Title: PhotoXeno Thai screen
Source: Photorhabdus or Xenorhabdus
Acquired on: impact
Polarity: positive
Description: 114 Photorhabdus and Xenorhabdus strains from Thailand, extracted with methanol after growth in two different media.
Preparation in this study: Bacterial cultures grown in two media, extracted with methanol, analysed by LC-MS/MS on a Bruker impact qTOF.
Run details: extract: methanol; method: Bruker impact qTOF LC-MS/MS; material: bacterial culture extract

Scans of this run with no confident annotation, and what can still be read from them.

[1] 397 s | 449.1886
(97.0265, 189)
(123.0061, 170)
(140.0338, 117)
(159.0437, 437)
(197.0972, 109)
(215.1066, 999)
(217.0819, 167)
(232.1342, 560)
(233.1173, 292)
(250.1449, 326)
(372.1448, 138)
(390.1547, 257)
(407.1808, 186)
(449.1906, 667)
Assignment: Tentatively CC(=O)NC1CC(=O)OC1C(O)C(=O)NC(CC(C)C)C1Cc2cccc(O)c2C(=O)O1 or a related isomer (C22H28N2O8, [M+H]+).
Chance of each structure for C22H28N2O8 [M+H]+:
0.42 CC(=O)NC1CC(=O)OC1C(O)C(=O)NC(CC(C)C)C1Cc2cccc(O)c2C(=O)O1
0.58 other
Assigned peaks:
m/z 97.0265 C5H5O2+
m/z 140.0338 C6H6NO3+
m/z 159.0437 C10H7O2+
m/z 197.0972 C14H13O+
m/z 215.1066 C14H15O2+
m/z 217.0819 C8H13N2O5+
m/z 232.1342 C14H18NO2+
m/z 233.1173 C14H17O3+
m/z 372.1448 C20H22NO6+ loss of C2H7NO2
m/z 390.1547 C20H24NO7+ loss of C2H5NO
m/z 407.1808 C20H27N2O7+ loss of C2H2O
m/z 449.1906 C22H29N2O8+ precursor

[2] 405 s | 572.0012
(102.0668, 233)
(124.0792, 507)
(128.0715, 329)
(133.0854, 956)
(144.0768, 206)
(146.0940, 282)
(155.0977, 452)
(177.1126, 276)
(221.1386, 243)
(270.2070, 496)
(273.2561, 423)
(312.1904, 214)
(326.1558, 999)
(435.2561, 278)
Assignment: Low-mass fragments fit 128.0715 C6H10NO2+.

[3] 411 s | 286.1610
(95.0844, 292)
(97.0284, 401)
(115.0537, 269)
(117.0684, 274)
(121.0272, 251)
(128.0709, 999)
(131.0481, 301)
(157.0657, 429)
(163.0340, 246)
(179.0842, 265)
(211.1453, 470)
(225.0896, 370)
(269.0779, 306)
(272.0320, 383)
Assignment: Best ion formula, uncertain: C14H24NO5+. This scan alone may not settle the call. Much of the strong signal is not assigned to this ion.

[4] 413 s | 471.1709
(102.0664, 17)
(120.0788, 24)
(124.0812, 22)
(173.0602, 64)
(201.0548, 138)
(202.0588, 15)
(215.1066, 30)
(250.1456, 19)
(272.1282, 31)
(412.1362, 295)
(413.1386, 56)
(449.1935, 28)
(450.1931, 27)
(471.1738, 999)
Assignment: Tentatively CC(=O)NC1CC(=O)OC1C(O)C(=O)NC(CC(C)C)C1Cc2cccc(O)c2C(=O)O1 (C22H28N2O8, [M+Na]+).
Chance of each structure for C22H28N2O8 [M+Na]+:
0.62 CC(=O)NC1CC(=O)OC1C(O)C(=O)NC(CC(C)C)C1Cc2cccc(O)c2C(=O)O1
0.38 other
Assigned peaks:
m/z 173.0602 C11H9O2+
m/z 201.0548 C12H9O3+
m/z 215.1066 C14H15O2+
m/z 272.1282 C16H18NO3+ loss of C6H10NNaO5
m/z 471.1738 C22H28N2NaO8+ precursor

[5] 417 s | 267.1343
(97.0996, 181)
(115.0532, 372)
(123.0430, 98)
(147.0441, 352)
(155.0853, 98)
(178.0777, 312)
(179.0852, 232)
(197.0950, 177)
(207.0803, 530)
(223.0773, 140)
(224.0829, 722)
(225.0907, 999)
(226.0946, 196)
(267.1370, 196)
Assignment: Probably not a sample metabolite as such: calcium adduct ion, CaC15H24Na+.

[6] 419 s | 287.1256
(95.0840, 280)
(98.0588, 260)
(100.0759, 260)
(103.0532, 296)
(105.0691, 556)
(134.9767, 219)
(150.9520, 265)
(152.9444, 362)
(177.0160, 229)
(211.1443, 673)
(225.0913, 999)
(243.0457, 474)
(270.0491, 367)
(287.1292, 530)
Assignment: Best ion formula, uncertain: C17H19O4+. Much of the strong signal is not assigned to this ion.

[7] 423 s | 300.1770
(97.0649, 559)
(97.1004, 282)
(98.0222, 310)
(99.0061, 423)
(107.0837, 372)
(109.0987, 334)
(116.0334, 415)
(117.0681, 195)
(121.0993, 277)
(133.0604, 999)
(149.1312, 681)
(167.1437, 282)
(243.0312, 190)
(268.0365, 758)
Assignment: Best ion formula, uncertain: C15H26NO5+. This scan alone may not settle the call.
Assigned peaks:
m/z 97.0649 C6H9O+
m/z 97.1004 C7H13+
m/z 98.0222 C4H4NO2+
m/z 99.0061 C4H3O3+
m/z 107.0837 C8H11+ loss of C7H15NO5
m/z 109.0987 C8H13+ loss of C7H13NO5
m/z 116.0334 C4H6NO3+ loss of C11H20O2
m/z 117.0681 C9H9+ loss of C6H17NO5
m/z 121.0993 C9H13+ loss of C6H13NO5
m/z 149.1312 C11H17+ loss of C4H9NO5
m/z 167.1437 C11H19O+ loss of C4H7NO4

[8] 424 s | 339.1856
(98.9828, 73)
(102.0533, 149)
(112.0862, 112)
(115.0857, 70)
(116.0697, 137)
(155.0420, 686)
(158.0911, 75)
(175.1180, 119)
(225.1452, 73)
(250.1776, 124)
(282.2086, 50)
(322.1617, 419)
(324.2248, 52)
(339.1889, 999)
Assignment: Ion C15H28N2NaO5+, likely [M+Na]+ of C15H28N2O5; structure open.
Chance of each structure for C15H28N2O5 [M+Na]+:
0.13 3-hydroxyundecanoyl asparagine, CCCCCCCCC(O)CC(=O)NC(CC(N)=O)C(=O)O (in silico)
0.87 other
Assigned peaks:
m/z 102.0533 C4H8NO2+
m/z 115.0857 C5H11N2O+
m/z 116.0697 C5H10NO2+
m/z 155.0420 C4H8N2NaO3+ loss of C11H20O2
m/z 175.1180 C9H16N2Na+ loss of C6H12O5
m/z 322.1617 C15H25NNaO5+ loss of NH3
m/z 339.1889 C15H28N2NaO5+ precursor

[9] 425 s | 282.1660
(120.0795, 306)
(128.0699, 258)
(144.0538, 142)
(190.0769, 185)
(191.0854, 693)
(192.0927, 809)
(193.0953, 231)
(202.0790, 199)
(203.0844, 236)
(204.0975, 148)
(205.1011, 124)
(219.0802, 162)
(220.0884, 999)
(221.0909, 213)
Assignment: No annotation.

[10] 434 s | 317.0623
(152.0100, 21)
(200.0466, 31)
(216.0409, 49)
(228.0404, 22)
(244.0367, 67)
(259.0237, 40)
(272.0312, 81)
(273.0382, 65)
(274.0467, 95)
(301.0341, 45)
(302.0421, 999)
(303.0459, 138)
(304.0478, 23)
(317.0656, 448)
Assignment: Probably not a sample metabolite as such: iron adduct ion, FeC12H21O6+.

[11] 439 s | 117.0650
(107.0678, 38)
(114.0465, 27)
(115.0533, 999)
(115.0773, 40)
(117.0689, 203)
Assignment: Best ion formula, uncertain: C4H9N2O2+. Much of the strong signal is not assigned to this ion.

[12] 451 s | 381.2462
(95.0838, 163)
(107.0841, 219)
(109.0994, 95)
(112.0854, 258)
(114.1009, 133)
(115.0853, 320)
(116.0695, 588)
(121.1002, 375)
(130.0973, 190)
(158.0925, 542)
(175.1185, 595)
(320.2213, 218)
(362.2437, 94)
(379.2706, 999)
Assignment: Low-mass fragments fit 116.0695 C5H10NO2+, 115.0853 C5H11N2O+.

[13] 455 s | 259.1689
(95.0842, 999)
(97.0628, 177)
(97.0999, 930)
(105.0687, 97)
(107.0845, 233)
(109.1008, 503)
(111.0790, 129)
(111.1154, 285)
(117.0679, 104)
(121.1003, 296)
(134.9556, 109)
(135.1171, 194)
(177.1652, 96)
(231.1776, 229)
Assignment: Formula candidates: C17H23O2+ (score 0.64, explains 81%). Assuming C17H23O2+: fragments: 135.1171 C10H15+, 121.1003 C9H13+, 117.0679 C9H9+, 111.1154 C8H15+, 111.0790 C7H11O+, 109.1008 C8H13+, 107.0845 C8H11+, 105.0687 C8H9+, 97.0999 C7H13+, 97.0628 C6H9O+, 95.0842 C7H11+.

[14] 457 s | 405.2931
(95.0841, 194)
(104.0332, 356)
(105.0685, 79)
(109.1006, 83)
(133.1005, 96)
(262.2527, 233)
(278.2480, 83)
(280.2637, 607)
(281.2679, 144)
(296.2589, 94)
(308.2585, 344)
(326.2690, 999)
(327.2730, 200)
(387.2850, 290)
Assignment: Ion C20H41N2O6+, likely [M+H]+ of C20H40N2O6; structure open.
Assigned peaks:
m/z 95.0841 C7H11+
m/z 104.0332 C3H6NO3+
m/z 105.0685 C8H9+
m/z 109.1006 C8H13+
m/z 133.1005 C10H13+
m/z 262.2527 C18H32N+ loss of C2H9NO6
m/z 278.2480 C18H32NO+ loss of C2H9NO5
m/z 280.2637 C18H34NO+ loss of C2H7NO5
m/z 296.2589 C18H34NO2+ loss of C2H7NO4
m/z 308.2585 C19H34NO2+ loss of CH7NO4
m/z 326.2690 C19H36NO3+ loss of CH5NO3
m/z 387.2850 C20H39N2O5+ loss of H2O

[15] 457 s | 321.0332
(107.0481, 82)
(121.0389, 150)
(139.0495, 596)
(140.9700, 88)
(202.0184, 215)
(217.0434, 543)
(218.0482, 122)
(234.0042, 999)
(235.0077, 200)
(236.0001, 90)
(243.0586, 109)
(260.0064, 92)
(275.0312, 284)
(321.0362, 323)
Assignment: Ion C14H13N2O3S2+, likely [M+H]+ of C14H12N2O3S2; structure open.
Chance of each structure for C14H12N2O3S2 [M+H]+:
0.13 COc1ccccc1-c1nc(C2=NC(C(=O)O)CS2)cs1 (in silico)
0.87 other
Assigned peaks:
m/z 107.0481 C7H7O+
m/z 121.0389 C6H5N2O+ loss of C8H8O2S2
m/z 139.0495 C6H7N2O2+ loss of C8H6OS2
m/z 234.0042 C11H8NOS2+ loss of C3H5NO2
m/z 243.0586 C13H11N2OS+ loss of CH2O2S
m/z 275.0312 C13H11N2OS2+ loss of CH2O2
m/z 321.0362 C14H13N2O3S2+ precursor
